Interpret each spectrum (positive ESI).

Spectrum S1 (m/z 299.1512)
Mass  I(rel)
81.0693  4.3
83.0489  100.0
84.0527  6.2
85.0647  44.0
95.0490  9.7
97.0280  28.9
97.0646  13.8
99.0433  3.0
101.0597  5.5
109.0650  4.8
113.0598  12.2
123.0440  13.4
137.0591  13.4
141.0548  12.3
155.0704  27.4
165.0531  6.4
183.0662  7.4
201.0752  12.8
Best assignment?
Tentative formulas, best first: C15H23O6+ 0.70. If right, neutral C15H22O6, [M+H]+. Under C15H23O6+: fragments: 201.0752 C9H13O5+, 183.0662 C9H11O4+, 165.0531 C9H9O3+, 155.0704 C8H11O3+, 141.0548 C7H9O3+, 137.0591 C8H9O2+, 123.0440 C7H7O2+, 113.0598 C6H9O2+, 109.0650 C7H9O+, 101.0597 C5H9O2+, 97.0646 C6H9O+, 97.0280 C5H5O2+, 95.0490 C6H7O+, 85.0647 C5H9O+, 83.0489 C5H7O+, 81.0693 C6H9+. Retention time: 323 s.

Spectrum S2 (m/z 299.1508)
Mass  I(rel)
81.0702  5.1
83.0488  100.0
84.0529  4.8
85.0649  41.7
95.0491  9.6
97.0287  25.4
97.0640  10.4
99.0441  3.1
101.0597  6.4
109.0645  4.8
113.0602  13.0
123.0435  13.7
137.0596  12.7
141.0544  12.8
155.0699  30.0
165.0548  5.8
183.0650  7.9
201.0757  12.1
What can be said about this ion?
Tentative formulas, best first: C15H23O6+ 0.63; C16H19N4O2+ 0.12. If right, neutral C15H22O6, [M+H]+. Under C15H23O6+: fragments: 201.0757 C9H13O5+, 183.0650 C9H11O4+, 165.0548 C9H9O3+, 155.0699 C8H11O3+, 141.0544 C7H9O3+, 137.0596 C8H9O2+, 123.0435 C7H7O2+, 113.0602 C6H9O2+, 109.0645 C7H9O+, 101.0597 C5H9O2+, 97.0640 C6H9O+, 97.0287 C5H5O2+, 95.0491 C6H7O+, 85.0649 C5H9O+, 83.0488 C5H7O+, 81.0702 C6H9+. Retention time: 323 s.

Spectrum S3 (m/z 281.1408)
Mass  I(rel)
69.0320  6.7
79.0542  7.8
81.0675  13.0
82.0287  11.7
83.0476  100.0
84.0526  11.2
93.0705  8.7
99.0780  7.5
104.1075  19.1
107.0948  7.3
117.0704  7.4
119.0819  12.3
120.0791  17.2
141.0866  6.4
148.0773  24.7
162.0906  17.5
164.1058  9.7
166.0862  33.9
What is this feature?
Small ions: 117.0704 C9H9+, 93.0705 C7H9+, 82.0287 C4H4NO+, 79.0542 C6H7+. Retention time: 324 s.

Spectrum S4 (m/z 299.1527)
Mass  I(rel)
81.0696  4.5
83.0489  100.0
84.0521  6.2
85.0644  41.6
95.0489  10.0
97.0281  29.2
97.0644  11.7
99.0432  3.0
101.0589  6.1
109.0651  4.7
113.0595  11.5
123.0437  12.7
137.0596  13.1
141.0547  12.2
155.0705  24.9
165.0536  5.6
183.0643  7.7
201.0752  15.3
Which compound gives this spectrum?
Tentative formulas, best first: C15H23O6+ 0.24. Retention time: 324 s.

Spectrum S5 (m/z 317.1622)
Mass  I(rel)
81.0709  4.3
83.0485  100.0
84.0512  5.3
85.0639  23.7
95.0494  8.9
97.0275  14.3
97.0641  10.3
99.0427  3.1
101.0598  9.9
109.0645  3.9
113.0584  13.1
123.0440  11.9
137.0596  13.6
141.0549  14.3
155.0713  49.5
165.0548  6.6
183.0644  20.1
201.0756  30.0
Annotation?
Tentative composition C16H21N4O3+. This spectrum alone may not be enough to confirm it. Confidence 0.67. Retention time: 325 s.
Assigned peaks: 81.0709: C6H9+ | 83.0485: C5H7O+ | 85.0639: C5H9O+ | 95.0494: C6H7O+ | 97.0275: C5H5O2+ | 97.0641: C6H9O+ | 101.0598: C5H9O2+ | 113.0584: C6H9O2+ | 123.0440: C7H7O2+ | 137.0596: C8H9O2+ | 141.0549: C7H9O3+ | 155.0713: C8H11O3+ | 165.0548: C9H9O3+ | 183.0644: C10H7N4+ | 201.0756: C10H9N4O+

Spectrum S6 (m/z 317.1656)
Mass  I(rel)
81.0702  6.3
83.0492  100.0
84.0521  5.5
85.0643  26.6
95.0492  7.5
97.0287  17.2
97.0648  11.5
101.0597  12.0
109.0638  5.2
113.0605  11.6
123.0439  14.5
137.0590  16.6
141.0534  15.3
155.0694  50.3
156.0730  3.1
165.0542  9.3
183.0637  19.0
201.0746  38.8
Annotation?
Small ions: 113.0605 C6H9O2+, 81.0702 C6H9+. Retention time: 327 s.

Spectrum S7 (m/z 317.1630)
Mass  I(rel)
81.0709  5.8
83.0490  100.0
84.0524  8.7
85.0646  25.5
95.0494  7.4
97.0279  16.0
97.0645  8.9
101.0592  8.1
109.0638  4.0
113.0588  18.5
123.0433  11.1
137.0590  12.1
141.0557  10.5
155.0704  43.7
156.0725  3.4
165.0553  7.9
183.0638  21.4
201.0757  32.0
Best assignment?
Small ions: 81.0709 C6H9+. Tentative formulas, best first: C15H25O7+ 0.43; C16H21N4O3+ 0.20. Retention time: 328 s.

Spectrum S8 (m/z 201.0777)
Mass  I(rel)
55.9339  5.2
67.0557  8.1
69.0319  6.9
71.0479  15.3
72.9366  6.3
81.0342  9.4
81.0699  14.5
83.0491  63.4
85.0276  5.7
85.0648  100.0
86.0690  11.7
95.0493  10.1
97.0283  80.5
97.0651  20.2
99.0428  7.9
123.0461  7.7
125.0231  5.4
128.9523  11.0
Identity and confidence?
Tentative formulas, best first: C9H13O5+ 0.69; C10H9N4O+ 0.31. If right, neutral C9H12O5, [M+H]+. Under C9H13O5+: main product ions: 125.0231 C6H5O3+, 99.0428 C5H7O2+, 97.0651 C6H9O+, 97.0283 C5H5O2+, 95.0493 C6H7O+, 85.0648 C5H9O+, 85.0276 C4H5O2+, 83.0491 C5H7O+, 81.0699 C6H9+, 81.0342 C5H5O+, 71.0479 C4H7O+, 69.0319 C4H5O+. Retention time: 328 s.

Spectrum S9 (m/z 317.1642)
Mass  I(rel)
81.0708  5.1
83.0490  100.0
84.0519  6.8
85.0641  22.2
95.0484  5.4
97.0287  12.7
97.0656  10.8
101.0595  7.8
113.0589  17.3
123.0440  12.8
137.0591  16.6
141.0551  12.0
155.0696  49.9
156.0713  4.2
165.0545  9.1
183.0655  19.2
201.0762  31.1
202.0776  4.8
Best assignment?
Tentative composition C16H21N4O3+. This spectrum alone may not be enough to confirm it. Confidence 0.54. Retention time: 329 s.
Assigned peaks: 81.0708: C6H9+ | 83.0490: C5H7O+ | 85.0641: C5H9O+ | 95.0484: C6H7O+ | 97.0287: C5H5O2+ | 97.0656: C6H9O+ | 101.0595: C5H9O2+ | 113.0589: C6H9O2+ | 123.0440: C7H7O2+ | 137.0591: C8H9O2+ | 141.0551: C7H9O3+ | 155.0696: C8H11O3+ | 165.0545: C9H9O3+ | 183.0655: C10H7N4+ | 201.0762: C10H9N4O+

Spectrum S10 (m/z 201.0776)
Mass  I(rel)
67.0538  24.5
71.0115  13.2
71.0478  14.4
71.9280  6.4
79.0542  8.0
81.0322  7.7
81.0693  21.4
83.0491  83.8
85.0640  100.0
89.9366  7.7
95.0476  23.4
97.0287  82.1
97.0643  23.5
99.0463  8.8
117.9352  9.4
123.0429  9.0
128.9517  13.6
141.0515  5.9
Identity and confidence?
Tentative formulas, best first: C9H13O5+ 0.75. If right, neutral C9H12O5, [M+H]+. Under C9H13O5+: assigned ions: 123.0429 C7H7O2+, 97.0643 C6H9O+, 97.0287 C5H5O2+, 95.0476 C6H7O+, 85.0640 C5H9O+, 83.0491 C5H7O+, 81.0693 C6H9+, 81.0322 C5H5O+, 79.0542 C6H7+, 71.0478 C4H7O+, 71.0115 C3H3O2+, 67.0538 C5H7+. Retention time: 329 s.

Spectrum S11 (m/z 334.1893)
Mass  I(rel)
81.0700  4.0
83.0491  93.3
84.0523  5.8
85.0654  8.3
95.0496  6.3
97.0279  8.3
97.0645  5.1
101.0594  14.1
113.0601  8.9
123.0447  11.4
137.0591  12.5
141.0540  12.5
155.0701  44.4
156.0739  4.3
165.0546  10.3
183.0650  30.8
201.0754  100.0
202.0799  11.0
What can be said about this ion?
Not annotated. Retention time: 330 s.

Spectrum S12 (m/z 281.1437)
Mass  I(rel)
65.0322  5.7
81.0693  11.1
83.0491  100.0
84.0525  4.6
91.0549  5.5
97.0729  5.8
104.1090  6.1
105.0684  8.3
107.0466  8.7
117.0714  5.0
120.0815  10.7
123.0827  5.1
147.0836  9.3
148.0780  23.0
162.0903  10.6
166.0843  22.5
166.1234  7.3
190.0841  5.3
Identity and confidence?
Small ions: 166.1234 C10H16NO+, 91.0549 C7H7+. Retention time: 330 s.

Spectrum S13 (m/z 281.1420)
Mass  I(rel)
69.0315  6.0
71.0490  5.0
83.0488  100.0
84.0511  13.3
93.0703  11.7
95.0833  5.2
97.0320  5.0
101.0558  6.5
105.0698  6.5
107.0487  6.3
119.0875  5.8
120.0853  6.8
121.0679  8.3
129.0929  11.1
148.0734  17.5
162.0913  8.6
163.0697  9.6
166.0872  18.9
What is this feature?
Small ions: 105.0698 C8H9+, 93.0703 C7H9+. Retention time: 331 s.

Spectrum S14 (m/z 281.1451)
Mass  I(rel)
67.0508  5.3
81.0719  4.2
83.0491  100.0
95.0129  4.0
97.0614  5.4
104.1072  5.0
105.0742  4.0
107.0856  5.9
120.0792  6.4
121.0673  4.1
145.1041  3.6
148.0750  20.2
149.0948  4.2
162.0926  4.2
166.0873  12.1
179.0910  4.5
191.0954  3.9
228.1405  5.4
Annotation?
Small ions: 107.0856 C8H11+, 104.1072 C5H14NO+. Tentative formulas, best first: C13H21N4OS+ 0.15. Retention time: 332 s.

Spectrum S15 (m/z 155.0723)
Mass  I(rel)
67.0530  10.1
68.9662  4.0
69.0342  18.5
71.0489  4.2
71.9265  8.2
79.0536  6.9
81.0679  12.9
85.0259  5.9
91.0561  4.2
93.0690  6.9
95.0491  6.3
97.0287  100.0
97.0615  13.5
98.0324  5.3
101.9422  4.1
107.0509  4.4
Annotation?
C8H11O3+; most likely C8H10O3 as [M+H]+. No structure assigned. Confidence 0.77. Retention time: 333 s.
Assigned peaks: 67.0530: C5H7+ | 69.0342: C4H5O+ | 71.0489: C4H7O+ | 79.0536: C6H7+ | 93.0690: C7H9+ | 95.0491: C6H7O+ | 97.0287: C5H5O2+
Possible structures for C8H10O3 [M+H]+ (probability): 0.17 4-methyl-2-(2-oxopropyl)-2H-furan-5-one, CC(=O)CC1C=C(C)C(=O)O1 | 0.13 3-methyl-2-(2-oxopropyl)-2H-furan-5-one, CC(=O)CC1OC(=O)C=C1C | 0.03 4-(3-oxobutyl)-2H-furan-5-one, CC(=O)CCC1=CCOC1=O | 0.03 prop-2-enyl (E)-4-oxopent-2-enoate, C=CCOC(=O)C=CC(C)=O | 0.64 none of these

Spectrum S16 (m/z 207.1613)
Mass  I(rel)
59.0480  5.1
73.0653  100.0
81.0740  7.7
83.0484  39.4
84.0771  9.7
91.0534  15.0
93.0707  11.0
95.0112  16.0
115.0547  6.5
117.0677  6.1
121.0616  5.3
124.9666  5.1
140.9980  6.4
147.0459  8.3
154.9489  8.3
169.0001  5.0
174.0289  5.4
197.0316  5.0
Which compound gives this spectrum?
Tentative formulas, best first: C10H23O4+ 0.53. If right, neutral C10H22O4, [M+H]+. Under C10H23O4+: main product ions: 93.0707 C7H9+, 91.0534 C7H7+, 83.0484 C5H7O+, 73.0653 C4H9O+, 59.0480 C3H7O+. Retention time: 334 s.

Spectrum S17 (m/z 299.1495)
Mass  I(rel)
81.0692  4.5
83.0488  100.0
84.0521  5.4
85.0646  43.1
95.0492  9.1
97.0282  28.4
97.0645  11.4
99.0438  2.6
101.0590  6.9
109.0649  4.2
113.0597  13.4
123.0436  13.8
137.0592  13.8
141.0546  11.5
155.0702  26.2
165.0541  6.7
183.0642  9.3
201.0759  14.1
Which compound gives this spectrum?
Tentative formulas, best first: C15H23O6+ 0.51. If right, neutral C15H22O6, [M+H]+. Under C15H23O6+: fragments: 201.0759 C9H13O5+, 183.0642 C9H11O4+, 165.0541 C9H9O3+, 155.0702 C8H11O3+, 141.0546 C7H9O3+, 137.0592 C8H9O2+, 123.0436 C7H7O2+, 113.0597 C6H9O2+, 109.0649 C7H9O+, 101.0590 C5H9O2+, 97.0645 C6H9O+, 97.0282 C5H5O2+, 95.0492 C6H7O+, 85.0646 C5H9O+, 83.0488 C5H7O+, 81.0692 C6H9+. Retention time: 337 s.

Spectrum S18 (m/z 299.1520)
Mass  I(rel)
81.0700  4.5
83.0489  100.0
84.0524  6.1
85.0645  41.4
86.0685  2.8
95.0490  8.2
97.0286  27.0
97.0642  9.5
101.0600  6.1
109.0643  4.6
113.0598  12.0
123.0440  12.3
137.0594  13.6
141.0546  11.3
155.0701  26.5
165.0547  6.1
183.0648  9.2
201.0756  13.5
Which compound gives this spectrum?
Tentative formulas, best first: C15H23O6+ 0.38. Retention time: 338 s.

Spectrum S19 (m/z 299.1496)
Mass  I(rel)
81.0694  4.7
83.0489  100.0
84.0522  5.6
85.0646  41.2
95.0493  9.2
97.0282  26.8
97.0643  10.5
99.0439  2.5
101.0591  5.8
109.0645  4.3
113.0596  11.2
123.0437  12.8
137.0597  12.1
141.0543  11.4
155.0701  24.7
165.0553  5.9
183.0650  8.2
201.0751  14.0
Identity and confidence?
Tentative formulas, best first: C15H23O6+ 0.42. Retention time: 338 s.

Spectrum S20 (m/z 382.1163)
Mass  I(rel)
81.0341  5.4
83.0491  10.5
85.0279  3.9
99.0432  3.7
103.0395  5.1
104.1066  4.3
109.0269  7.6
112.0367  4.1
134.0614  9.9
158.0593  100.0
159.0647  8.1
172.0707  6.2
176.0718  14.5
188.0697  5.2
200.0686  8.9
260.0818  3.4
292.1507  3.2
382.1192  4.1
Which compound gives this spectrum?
Not annotated. Retention time: 339 s.

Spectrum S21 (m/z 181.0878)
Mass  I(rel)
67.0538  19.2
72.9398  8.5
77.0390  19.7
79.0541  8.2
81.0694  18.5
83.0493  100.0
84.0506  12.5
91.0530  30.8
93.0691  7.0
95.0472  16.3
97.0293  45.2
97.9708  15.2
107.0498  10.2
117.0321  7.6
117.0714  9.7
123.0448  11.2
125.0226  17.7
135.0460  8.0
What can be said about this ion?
C10H13O3+; most likely C10H12O3 as [M+H]+. No structure assigned. Confidence 0.82. Retention time: 342 s.
Assigned peaks: 67.0538: C5H7+ | 77.0390: C6H5+ | 79.0541: C6H7+ | 81.0694: C6H9+ | 83.0493: C5H7O+ | 91.0530: C7H7+ | 93.0691: C7H9+ | 97.0293: C5H5O2+ | 107.0498: C7H7O+ | 117.0321: C8H5O+ | 123.0448: C7H7O2+ | 125.0226: C6H5O3+
Possible structures for C10H12O3 [M+H]+ (probability): 0.45 4-(4-methyl-2-oxopent-3-enyl)-2H-furan-5-one, CC(C)=CC(=O)CC1=CCOC1=O | 0.09 3-methyl-3-(3-methylbut-2-enoyl)furan-2-one, CC(C)=CC(=O)C1(C)C=COC1=O | 0.46 none of these

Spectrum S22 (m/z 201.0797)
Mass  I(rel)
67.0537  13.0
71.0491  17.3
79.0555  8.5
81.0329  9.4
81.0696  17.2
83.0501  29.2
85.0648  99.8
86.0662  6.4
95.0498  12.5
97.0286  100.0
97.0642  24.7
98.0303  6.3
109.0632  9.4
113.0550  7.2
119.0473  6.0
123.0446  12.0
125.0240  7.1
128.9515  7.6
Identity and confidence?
Small ions: 83.0501 C5H7O+, 79.0555 C6H7+. Retention time: 343 s.

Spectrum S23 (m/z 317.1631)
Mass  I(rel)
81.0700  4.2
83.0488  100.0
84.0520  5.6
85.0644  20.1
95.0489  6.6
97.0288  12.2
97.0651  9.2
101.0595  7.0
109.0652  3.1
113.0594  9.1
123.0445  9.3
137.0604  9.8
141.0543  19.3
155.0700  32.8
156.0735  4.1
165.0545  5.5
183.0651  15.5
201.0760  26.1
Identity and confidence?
Tentative formulas, best first: C15H25O7+ 0.30; C14H26N2O4P+ 0.15; C16H21N4O3+ 0.11. Retention time: 347 s.

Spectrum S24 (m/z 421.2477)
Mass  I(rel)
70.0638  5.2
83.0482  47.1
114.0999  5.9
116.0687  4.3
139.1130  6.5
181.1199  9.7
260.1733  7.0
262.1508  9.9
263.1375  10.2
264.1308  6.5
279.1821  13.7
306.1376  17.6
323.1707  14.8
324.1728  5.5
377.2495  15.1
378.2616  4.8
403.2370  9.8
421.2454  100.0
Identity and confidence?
Small ions: 139.1130 C9H15O+, 70.0638 C4H8N+. Retention time: 349 s.

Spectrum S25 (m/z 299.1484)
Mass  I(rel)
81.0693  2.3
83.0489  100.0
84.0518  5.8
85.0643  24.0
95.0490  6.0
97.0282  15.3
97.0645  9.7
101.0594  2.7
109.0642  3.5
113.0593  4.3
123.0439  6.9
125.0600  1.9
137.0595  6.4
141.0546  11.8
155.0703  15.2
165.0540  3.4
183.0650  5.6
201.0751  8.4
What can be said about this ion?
Tentative formulas, best first: C15H23O6+ 0.21. Retention time: 351 s.

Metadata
Listed for the study as a whole: Myoporeae, Eremophila, Bontia daphnoides, Myoporum
MS platform: micrOTOF-Q II
Material: leaf extract
Title: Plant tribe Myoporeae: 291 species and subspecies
